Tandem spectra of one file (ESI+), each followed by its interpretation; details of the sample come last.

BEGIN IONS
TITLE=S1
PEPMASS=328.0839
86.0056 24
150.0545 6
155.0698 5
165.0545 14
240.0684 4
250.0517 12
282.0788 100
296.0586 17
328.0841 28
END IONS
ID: C14H18NO6S+; most likely C14H17NO6S as [M+H]+. No structure assigned. Retention time: 738 s.
Annotated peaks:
- 328.0841 C14H18NO6S+ precursor
- 296.0586 C13H14NO5S+ (loss of CH4O)
- 282.0788 C13H16NO4S+ (loss of CH2O2)
- 240.0684 C11H14NO3S+ (loss of C3H4O3)
- 165.0545 C9H9O3+
- 155.0698 C8H11O3+
- 150.0545 C8H8NO2+
- 86.0056 C3H4NS+

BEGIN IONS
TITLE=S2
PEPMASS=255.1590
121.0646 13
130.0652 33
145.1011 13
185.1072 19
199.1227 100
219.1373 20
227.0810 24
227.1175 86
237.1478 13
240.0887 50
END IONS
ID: Losses from the precursor: H2O to 237.1478, 2 H2O to 219.1373. Low-mass fragments fit 130.0652 C9H8N+, 121.0646 C8H9O+. Often a marker: 130.0652 (indole methylene); isomers are possible. Retention time: 738 s.

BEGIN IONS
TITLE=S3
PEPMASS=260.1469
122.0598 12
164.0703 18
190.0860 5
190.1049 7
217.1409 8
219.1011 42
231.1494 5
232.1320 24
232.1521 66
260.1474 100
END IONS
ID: Ion formula probably C15H19N2O2+. The selected precursor is its M+1 isotope peak. Retention time: 739 s.

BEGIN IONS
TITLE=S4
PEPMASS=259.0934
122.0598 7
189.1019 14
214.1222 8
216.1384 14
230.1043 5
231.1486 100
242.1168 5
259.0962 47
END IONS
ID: Ion formula C13H16NaO4+; adduct and structure open. Another ion of the same compound would help confirm this. Retention time: 740 s.

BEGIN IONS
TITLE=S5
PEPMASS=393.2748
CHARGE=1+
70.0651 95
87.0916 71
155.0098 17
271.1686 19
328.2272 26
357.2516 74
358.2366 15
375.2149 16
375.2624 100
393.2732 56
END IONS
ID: C22H37N2O4+; most likely C22H36N2O4 as [M+H]+. No structure assigned. Retention time: 740 s.
Annotated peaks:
- 393.2732 C22H37N2O4+ precursor
- 375.2624 C22H35N2O3+ (loss of H2O)
- 358.2366 C22H32NO3+ (loss of H2O + NH3)
- 328.2272 C21H30NO2+ (loss of CH7NO2)
- 87.0916 C4H11N2+
- 70.0651 C4H8N+

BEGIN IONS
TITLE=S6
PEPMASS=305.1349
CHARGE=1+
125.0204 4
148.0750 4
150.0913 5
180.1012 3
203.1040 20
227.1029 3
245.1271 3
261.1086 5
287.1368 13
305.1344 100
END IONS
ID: Ion formula probably C15H22NaO5+. This spectrum alone may not be enough to confirm it. Retention time: 741 s.
Annotated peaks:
- 305.1344 C15H22NaO5+ precursor
- 261.1086 C13H18NaO4+ (loss of C2H4O)
- 227.1029 C13H16NaO2+ (loss of C2H6O3)
- 203.1040 C11H16NaO2+
- 125.0204 C4H6NaO3+

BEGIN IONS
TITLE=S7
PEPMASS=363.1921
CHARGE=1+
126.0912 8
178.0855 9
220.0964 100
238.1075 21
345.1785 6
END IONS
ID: C19H27N2O5+; most likely C19H26N2O5 as [M+H]+. No structure assigned. Retention time: 743 s.
Annotated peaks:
- 238.1075 C12H16NO4+
- 220.0964 C12H14NO3+
- 178.0855 C10H12NO2+
- 126.0912 C7H12NO+

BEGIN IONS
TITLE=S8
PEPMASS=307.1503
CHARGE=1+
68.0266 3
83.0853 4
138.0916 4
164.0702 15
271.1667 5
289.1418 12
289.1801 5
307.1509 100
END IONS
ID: Low-mass fragments fit 138.0916 C8H12NO+, 83.0853 C6H11+. Retention time: 747 s.

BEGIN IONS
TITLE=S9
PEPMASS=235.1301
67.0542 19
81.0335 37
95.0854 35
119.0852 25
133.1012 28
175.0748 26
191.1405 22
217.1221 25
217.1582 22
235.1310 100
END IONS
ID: Ion formula probably C12H20NaO3+. This spectrum alone may not be enough to confirm it. Retention time: 749 s.
Annotated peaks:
- 235.1310 C12H20NaO3+ precursor
- 191.1405 C11H20NaO+ (loss of CO2)
- 133.1012 C10H13+
- 119.0852 C9H11+
- 95.0854 C7H11+
- 81.0335 C5H5O+
- 67.0542 C5H7+

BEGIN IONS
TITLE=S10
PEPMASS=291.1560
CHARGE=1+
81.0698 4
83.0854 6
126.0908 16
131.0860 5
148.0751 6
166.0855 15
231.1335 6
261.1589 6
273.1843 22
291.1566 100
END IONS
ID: Ion formula C15H24NaO4+; adduct and structure open. Another ion of the same compound would help confirm this. Retention time: 754 s.

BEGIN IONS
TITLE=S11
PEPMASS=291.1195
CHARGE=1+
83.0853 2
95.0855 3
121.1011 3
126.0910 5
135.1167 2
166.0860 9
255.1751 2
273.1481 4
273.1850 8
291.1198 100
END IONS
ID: Low-mass fragments fit 135.1167 C10H15+, 126.0910 C7H12NO+, 121.1011 C9H13+, 95.0855 C7H11+, 83.0853 C6H11+. Retention time: 760 s.

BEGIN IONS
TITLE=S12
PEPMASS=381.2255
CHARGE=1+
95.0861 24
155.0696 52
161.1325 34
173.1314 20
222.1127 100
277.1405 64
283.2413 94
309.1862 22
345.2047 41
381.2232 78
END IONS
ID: Losses from the precursor: 2 H2O to 345.2047. Low-mass fragments fit 161.1325 C12H17+, 155.0696 C8H11O3+. Retention time: 763 s.

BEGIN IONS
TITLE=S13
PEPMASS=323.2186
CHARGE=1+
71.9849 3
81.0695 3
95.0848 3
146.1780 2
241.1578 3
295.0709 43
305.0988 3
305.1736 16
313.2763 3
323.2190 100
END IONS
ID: Low-mass fragments fit 95.0848 C7H11+, 81.0695 C6H9+. Retention time: 764 s.

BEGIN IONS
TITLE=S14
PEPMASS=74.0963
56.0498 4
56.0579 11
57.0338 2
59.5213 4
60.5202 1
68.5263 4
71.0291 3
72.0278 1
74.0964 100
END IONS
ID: Ion formula probably C4H12N+. Retention time: 766 s.

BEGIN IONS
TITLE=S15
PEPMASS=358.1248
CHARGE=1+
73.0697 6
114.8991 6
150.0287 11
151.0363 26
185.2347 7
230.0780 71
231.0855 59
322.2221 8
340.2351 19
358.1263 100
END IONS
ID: Ion formula probably C17H21NNaO6+. Another ion of the same compound would help confirm this. Retention time: 780 s.
Annotated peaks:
- 358.1263 C17H21NNaO6+ precursor
- 231.0855 C10H15O6+
- 230.0780 C11H13NNaO3+
- 151.0363 C6H8NaO3+

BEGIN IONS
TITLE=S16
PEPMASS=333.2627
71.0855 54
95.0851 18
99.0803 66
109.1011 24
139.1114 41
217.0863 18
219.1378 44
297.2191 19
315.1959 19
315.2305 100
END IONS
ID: Ion formula probably C18H37O5+. Retention time: 783 s.
Annotated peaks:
- 139.1114 C9H15O+
- 109.1011 C8H13+
- 99.0803 C6H11O+
- 95.0851 C7H11+
- 71.0855 C5H11+

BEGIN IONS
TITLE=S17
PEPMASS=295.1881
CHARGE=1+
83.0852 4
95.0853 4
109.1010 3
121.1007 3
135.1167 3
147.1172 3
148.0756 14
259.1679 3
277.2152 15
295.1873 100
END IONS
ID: Losses from the precursor: 2 H2O to 259.1679. Low-mass fragments fit 121.1007 C9H13+, 109.1010 C8H13+, 95.0853 C7H11+, 83.0852 C6H11+. Retention time: 783 s.

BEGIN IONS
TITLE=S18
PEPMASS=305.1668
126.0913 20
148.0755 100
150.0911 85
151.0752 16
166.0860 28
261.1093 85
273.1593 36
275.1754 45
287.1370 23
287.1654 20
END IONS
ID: Low-mass fragments fit 150.0911 C9H12NO+, 126.0913 C7H12NO+. Retention time: 787 s.

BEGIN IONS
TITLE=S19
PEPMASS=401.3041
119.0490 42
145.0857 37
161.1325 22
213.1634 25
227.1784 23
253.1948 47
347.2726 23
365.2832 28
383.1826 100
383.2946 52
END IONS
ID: Ion formula C26H41O3+; adduct and structure open. Retention time: 788 s.
Annotated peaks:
- 383.2946 C26H39O2+ (loss of H2O)
- 365.2832 C26H37O+ (loss of 2 H2O)
- 347.2726 C26H35+ (loss of 3 H2O)
- 253.1948 C19H25+
- 227.1784 C17H23+
- 213.1634 C16H21+
- 161.1325 C12H17+
- 145.0857 C7H13O3+
- 119.0490 C8H7O+

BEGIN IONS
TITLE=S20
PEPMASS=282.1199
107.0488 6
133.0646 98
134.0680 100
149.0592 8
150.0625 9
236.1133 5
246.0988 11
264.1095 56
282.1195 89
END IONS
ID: Ion formula C18H17O3+; adduct and structure open. The selected precursor is its M+1 isotope peak. Retention time: 789 s.

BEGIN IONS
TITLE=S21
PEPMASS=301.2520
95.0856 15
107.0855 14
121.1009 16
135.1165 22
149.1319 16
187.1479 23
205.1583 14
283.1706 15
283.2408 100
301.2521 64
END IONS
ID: Ion formula probably C21H33O+. Another ion of the same compound would help confirm this. Retention time: 791 s.
Annotated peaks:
- 301.2521 C21H33O+ precursor
- 283.2408 C21H31+ (loss of H2O)
- 205.1583 C14H21O+ (loss of C7H12)
- 187.1479 C14H19+
- 149.1319 C11H17+
- 135.1165 C10H15+
- 121.1009 C9H13+
- 107.0855 C8H11+
- 95.0856 C7H11+

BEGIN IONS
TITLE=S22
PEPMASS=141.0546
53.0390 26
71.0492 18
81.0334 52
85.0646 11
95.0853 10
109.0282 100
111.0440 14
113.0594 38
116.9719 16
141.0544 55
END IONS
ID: C7H9O3+; most likely C7H8O3 as [M+H]+. No structure assigned. Retention time: 791 s.
Annotated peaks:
- 141.0544 C7H9O3+ precursor
- 113.0594 C6H9O2+ (loss of CO)
- 111.0440 C6H7O2+ (loss of CH2O)
- 109.0282 C6H5O2+ (loss of CH4O)
- 85.0646 C5H9O+ (loss of C2O2)
- 81.0334 C5H5O+ (loss of C2H4O2)
- 71.0492 C4H7O+ (loss of C3H2O2)
- 53.0390 C4H5+ (loss of C3H4O3)

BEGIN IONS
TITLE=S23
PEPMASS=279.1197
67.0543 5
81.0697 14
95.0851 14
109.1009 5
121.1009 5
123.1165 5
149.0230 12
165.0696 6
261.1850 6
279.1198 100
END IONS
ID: Ion formula probably C13H20NaO5+. Another ion of the same compound would help confirm this. Retention time: 793 s.
Annotated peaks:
- 279.1198 C13H20NaO5+ precursor
- 149.0230 C8H5O3+
- 123.1165 C9H15+
- 121.1009 C9H13+
- 109.1009 C8H13+
- 95.0851 C7H11+
- 81.0697 C6H9+
- 67.0543 C5H7+

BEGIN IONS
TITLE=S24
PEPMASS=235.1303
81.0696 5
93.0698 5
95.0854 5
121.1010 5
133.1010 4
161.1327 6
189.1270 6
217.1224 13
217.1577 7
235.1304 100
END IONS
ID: Ion formula C12H20NaO3+; adduct and structure open. Another ion of the same compound would help confirm this. Retention time: 795 s.
Annotated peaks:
- 235.1304 C12H20NaO3+ precursor
- 161.1327 C12H17+ (loss of H3NaO3)
- 133.1010 C10H13+
- 121.1010 C9H13+
- 95.0854 C7H11+
- 93.0698 C7H9+
- 81.0696 C6H9+

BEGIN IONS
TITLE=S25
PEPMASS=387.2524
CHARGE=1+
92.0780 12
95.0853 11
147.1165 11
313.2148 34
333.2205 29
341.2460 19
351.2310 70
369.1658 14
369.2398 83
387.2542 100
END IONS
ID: Ion formula C24H35O4+; adduct and structure open. Class: Steroids and steroid derivatives. Retention time: 795 s.
Annotated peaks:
- 387.2542 C24H35O4+ precursor
- 351.2310 C24H31O2+ (loss of 2 H2O)
- 341.2460 C23H33O2+ (loss of CH2O2)
- 333.2205 C24H29O+ (loss of 3 H2O)
- 313.2148 C21H29O2+ (loss of C3H6O2)
- 147.1165 C11H15+
- 95.0853 C7H11+

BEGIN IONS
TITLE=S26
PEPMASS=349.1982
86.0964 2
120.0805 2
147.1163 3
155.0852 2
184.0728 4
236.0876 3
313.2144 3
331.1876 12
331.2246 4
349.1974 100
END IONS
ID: Losses from the precursor: H2O to 331.1876. Low-mass fragments fit 155.0852 C12H11+, 147.1163 C11H15+, 120.0805 C8H10N+, 86.0964 C5H12N+. Often a marker: 120.0805 (phenylalanine immonium); isomers are possible. Retention time: 796 s.

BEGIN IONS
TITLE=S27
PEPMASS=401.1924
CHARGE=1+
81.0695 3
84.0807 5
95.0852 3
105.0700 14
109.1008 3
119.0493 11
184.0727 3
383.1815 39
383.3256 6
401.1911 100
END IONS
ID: Losses from the precursor: H2O to 383.1815. Low-mass fragments fit 109.1008 C8H13+, 105.0700 C8H9+, 95.0852 C7H11+, 84.0807 C5H10N+, 81.0695 C6H9+. Ranked ion formulas (unconfirmed): C18H29N2O8+, score 0.16. Retention time: 799 s.

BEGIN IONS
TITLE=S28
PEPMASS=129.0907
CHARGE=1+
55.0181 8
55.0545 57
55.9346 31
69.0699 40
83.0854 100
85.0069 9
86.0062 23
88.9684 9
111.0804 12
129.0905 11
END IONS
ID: C7H13O2+; most likely C7H12O2 as [M+H]+. No structure assigned. Class: Lactones. Retention time: 801 s.
Annotated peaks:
- 129.0905 C7H13O2+ precursor
- 111.0804 C7H11O+ (loss of H2O)
- 83.0854 C6H11+ (loss of CH2O2)
- 69.0699 C5H9+ (loss of C2H4O2)
- 55.0545 C4H7+ (loss of C3H6O2)
- 55.0181 C3H3O+ (loss of C4H10O)

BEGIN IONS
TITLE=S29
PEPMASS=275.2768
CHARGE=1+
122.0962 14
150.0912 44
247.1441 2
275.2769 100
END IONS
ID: No confident match or formula. Retention time: 802 s.

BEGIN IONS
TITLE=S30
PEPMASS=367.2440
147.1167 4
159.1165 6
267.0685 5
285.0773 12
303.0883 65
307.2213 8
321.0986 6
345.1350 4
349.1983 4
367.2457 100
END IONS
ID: Low-mass fragments fit 159.1165 C12H15+, 147.1167 C11H15+. Retention time: 802 s.

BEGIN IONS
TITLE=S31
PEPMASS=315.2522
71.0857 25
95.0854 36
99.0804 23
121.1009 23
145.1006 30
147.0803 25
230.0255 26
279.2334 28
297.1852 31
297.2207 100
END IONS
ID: Ion formula C18H35O4+; adduct and structure open. Retention time: 804 s.
Annotated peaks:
- 147.0803 C10H11O+
- 145.1006 C11H13+
- 121.1009 C9H13+
- 99.0804 C6H11O+
- 95.0854 C7H11+
- 71.0857 C5H11+

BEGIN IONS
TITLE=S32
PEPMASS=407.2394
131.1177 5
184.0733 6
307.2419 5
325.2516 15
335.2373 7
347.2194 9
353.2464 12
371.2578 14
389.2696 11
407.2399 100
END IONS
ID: Losses from the precursor: C2H4O2 to 347.2194. Low-mass fragments fit 131.1177 C6H15N2O+. Retention time: 805 s.

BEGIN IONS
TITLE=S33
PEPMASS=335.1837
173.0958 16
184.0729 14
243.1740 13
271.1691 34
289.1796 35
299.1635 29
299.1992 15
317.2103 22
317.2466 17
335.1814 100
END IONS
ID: Losses from the precursor: 2 H2O to 299.1635. Ranked ion formulas (unconfirmed): C19H27O5+, score 0.64. Under C19H27O5+: fragments: 299.1635 C19H23O3+, 289.1796 C18H25O3+, 271.1691 C18H23O2+, 243.1740 C17H23O+, 173.0958 C12H13O+. Retention time: 806 s.

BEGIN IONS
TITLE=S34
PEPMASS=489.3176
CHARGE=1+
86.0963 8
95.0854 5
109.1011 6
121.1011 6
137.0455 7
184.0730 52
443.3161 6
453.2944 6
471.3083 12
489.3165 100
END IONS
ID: Losses from the precursor: H2O to 471.3083. Low-mass fragments fit 137.0455 C5H5N4O+, 121.1011 C9H13+, 109.1011 C8H13+, 95.0854 C7H11+, 86.0963 C5H12N+. Ranked ion formulas (unconfirmed): C25H41N6O4+, score 0.18. Retention time: 807 s.

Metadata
Source: Homo sapiens
Preparation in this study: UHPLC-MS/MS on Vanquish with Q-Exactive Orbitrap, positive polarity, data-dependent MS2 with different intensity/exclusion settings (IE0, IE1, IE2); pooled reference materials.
Extract: wet
Material: stool
Treatment: omnivore diet
Method: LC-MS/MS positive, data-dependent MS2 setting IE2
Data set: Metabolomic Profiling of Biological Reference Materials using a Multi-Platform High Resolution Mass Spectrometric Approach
Tags: Metabolomics, Biofluid
